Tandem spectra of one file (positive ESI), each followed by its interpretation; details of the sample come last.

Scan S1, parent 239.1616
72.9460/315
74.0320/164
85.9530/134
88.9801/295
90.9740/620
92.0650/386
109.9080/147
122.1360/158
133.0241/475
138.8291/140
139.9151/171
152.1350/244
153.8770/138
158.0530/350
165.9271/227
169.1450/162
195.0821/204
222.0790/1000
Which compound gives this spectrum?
Formula: undetermined. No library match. RT 3592 s.

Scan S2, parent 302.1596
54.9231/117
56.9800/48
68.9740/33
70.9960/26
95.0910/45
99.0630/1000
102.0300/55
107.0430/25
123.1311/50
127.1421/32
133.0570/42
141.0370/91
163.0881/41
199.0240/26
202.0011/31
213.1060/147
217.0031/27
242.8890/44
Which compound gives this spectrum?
The ion is C14H24NO6+. A better scan would help confirm this. Some main peaks are unassigned, so the spectrum may be mixed. RT 3592 s.

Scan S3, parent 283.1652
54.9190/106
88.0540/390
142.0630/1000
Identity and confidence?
Tentative composition C14H23N2O4+. A better scan would help confirm this. RT 3594 s.

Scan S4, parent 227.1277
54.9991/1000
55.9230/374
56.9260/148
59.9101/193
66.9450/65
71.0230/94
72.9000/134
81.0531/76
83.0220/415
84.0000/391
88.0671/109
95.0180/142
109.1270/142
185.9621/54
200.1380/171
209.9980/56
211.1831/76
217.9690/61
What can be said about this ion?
The ion is C12H19O4+. A better scan would help confirm this. Some main peaks are unassigned, so the spectrum may be mixed. RT 3594 s.

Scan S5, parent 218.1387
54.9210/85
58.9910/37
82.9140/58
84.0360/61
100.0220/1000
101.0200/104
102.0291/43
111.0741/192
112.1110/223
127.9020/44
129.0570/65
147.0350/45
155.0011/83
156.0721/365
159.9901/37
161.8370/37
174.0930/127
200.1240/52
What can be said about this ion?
The ion is C10H20NO4+. Some main peaks are unassigned, so the spectrum may be mixed. RT 3594 s.

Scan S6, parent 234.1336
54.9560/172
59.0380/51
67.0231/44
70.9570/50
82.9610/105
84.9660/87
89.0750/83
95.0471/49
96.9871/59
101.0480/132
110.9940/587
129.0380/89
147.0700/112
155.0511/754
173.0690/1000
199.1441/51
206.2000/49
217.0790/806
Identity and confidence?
Tentative composition C10H20NO5+. A better scan would help confirm this. RT 3594 s.

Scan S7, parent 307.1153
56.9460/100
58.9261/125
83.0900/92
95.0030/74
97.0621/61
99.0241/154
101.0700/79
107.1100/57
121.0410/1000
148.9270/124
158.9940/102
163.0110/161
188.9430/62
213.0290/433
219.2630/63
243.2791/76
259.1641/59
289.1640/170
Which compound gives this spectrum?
Tentative composition C14H20NaO6+. This ion alone may not settle the call. Some main peaks are unassigned, so the spectrum may be mixed. RT 3594 s.

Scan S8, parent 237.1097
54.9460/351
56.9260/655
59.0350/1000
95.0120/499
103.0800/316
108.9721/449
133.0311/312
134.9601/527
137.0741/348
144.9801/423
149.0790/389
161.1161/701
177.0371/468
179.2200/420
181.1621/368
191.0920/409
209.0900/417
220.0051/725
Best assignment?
Formula: undetermined. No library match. RT 3595 s.

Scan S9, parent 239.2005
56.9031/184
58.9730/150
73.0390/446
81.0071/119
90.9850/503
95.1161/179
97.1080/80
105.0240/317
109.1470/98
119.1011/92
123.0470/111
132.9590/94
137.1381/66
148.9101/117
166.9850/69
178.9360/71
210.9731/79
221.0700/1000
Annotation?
Tentative composition C15H27O2+. Some main peaks are unassigned, so the spectrum may be mixed. RT 3595 s.

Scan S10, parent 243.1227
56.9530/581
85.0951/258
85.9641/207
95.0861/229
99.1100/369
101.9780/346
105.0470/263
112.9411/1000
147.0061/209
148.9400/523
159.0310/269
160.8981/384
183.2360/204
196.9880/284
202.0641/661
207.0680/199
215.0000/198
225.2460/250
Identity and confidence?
Tentative composition C12H19O5+. This ion alone may not settle the call. Some main peaks are unassigned, so the spectrum may be mixed. RT 3595 s.

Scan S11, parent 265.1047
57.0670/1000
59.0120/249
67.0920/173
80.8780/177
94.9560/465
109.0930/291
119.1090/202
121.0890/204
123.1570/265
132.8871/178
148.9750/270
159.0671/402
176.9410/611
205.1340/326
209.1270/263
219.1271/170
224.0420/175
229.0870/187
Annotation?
Formula: undetermined. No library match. RT 3595 s.

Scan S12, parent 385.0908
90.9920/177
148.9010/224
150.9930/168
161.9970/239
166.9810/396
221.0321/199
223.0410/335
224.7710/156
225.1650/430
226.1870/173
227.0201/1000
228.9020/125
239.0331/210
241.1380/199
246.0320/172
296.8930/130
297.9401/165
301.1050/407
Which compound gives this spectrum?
Likely siloxane background ion. A better scan would help confirm this. Confidence 0.93. RT 3595 s.

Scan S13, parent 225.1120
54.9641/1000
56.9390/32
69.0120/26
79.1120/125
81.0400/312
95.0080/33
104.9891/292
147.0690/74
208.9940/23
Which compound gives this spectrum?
The ion is C12H17O4+. A better scan would help confirm this. Some main peaks are unassigned, so the spectrum may be mixed. RT 3595 s.

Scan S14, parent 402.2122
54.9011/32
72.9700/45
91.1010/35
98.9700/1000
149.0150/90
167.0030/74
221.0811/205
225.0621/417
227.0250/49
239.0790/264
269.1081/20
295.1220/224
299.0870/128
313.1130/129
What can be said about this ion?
Likely siloxane background ion. A better scan would help confirm this. Confidence 0.93. RT 3595 s.

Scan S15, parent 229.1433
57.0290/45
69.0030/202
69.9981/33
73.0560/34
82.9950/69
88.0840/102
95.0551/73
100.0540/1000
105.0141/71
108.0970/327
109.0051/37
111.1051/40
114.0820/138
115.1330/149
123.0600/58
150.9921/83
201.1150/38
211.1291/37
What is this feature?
Tentative composition C12H21O4+. This ion alone may not settle the call. Some main peaks are unassigned, so the spectrum may be mixed. RT 3595 s.

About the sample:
Source: Homo sapiens
MS platform: Orbitrap Eclipse
Method: MS/MS in quadrupole linear ion trap
Material: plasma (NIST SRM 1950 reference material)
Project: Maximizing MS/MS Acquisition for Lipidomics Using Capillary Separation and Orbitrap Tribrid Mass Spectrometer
Tags: lipidomics, nanoLC, tribrid instrument
